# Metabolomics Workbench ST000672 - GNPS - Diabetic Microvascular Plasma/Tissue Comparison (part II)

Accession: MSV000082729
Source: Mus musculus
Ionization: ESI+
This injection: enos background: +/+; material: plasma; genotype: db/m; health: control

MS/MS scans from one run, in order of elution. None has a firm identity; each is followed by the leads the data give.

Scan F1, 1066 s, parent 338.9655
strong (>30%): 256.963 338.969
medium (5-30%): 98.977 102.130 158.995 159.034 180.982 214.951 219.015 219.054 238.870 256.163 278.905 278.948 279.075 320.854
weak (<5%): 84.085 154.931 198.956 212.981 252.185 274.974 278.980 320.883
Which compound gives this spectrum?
Likely inorganic or metal-containing ion.

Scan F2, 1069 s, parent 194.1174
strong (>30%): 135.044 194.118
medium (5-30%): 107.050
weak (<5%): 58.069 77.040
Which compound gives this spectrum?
[M]+ of C11H16NO2; best candidate, uncertain: (4-carboxyphenyl)methyl-trimethylazanium, C[N+](C)(C)Cc1ccc(C(=O)O)cc1.
Ranked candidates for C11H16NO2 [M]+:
  (4-carboxyphenyl)methyl-trimethylazanium, C[N+](C)(C)Cc1ccc(C(=O)O)cc1: 56%
  (3-carboxyphenyl)methyl-trimethylazanium, C[N+](C)(C)Cc1cccc(C(=O)O)c1: 6%
  other: 38%
Assigned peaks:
  194.118 = C11H16NO2+ (precursor)
  135.044 = C8H7O2+ (loss of C3H9N)
  107.050 = C7H7O+ (loss of C4H9NO)

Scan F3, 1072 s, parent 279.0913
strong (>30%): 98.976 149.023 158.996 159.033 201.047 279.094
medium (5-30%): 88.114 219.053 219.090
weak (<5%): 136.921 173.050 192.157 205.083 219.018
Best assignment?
Likely metal adduct ion.

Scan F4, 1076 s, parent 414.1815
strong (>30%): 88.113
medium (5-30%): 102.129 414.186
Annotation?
By mass alone: 102.129 C6H16N+, 88.113 C5H14N+. Formula candidates: C25H24N3O3+, score 0.22.

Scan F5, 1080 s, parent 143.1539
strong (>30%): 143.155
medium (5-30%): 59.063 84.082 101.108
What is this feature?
Likely formula C8H18N2 ([M+H]+, ion C8H19N2+). Class: Organonitrogen compounds.
Ranked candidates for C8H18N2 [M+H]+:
  N,N'-di(propan-2-yl)ethene-1,2-diamine, CC(C)NC=CNC(C)C: 6%
  N,N'-di(propan-2-yl)ethanimidamide, CC(=NC(C)C)NC(C)C: 6%
  other: 88%
Assigned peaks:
  143.155 = C8H19N2+ (precursor)
  101.108 = C5H13N2+ (loss of C3H6)
  84.082 = C5H10N+ (loss of C3H9N)

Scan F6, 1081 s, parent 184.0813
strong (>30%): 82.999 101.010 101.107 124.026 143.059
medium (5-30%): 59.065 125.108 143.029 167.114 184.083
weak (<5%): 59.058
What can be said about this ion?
Unknown.

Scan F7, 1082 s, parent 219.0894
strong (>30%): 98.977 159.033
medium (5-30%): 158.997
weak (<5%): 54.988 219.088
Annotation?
Likely metal adduct ion.

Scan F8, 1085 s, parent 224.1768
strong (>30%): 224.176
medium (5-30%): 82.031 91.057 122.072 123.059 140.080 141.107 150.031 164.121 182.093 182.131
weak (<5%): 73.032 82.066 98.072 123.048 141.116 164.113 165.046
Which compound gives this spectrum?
Losses from the precursor: C3H6 to 182.131. By mass alone: 82.066 C5H8N+.

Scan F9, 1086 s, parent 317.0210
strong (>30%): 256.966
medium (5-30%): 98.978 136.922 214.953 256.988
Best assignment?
Likely inorganic or metal-containing ion.

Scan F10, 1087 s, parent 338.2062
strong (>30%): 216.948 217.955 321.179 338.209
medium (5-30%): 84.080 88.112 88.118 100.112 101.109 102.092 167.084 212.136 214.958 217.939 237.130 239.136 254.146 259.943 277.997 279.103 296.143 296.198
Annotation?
Losses from the precursor: NH3 to 321.179. By mass alone: 102.092 C5H12NO+, 100.112 C6H14N+, 88.112 C5H14N+, 84.080 C5H10N+.

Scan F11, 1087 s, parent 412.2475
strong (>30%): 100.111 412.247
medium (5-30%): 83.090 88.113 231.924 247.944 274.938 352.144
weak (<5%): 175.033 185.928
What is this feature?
By mass alone: 100.111 C6H14N+, 88.113 C5H14N+. Formula candidates: C25H34NO4+, score 0.28; C18H39NO7P+, score 0.08.

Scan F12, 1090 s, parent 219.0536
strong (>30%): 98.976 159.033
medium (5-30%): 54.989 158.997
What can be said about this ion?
Likely metal adduct ion.

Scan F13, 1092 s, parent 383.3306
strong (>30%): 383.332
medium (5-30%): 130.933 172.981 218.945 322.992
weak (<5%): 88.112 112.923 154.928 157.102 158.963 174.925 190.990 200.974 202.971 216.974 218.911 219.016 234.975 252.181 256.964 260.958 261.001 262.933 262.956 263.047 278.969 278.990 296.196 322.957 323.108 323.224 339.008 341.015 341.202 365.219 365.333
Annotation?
By mass alone: 157.102 C12H13+, 88.112 C5H14N+.

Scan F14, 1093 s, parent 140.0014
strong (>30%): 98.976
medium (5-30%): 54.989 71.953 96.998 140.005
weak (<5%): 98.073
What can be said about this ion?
Likely inorganic or metal-containing ion.

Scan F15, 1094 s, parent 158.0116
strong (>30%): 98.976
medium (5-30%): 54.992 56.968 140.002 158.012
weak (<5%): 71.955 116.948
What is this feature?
Likely inorganic or metal-containing ion.

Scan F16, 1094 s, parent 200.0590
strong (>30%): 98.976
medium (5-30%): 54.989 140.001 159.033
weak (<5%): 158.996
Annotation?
Likely calcium adduct ion: CaC7H14NO3+.
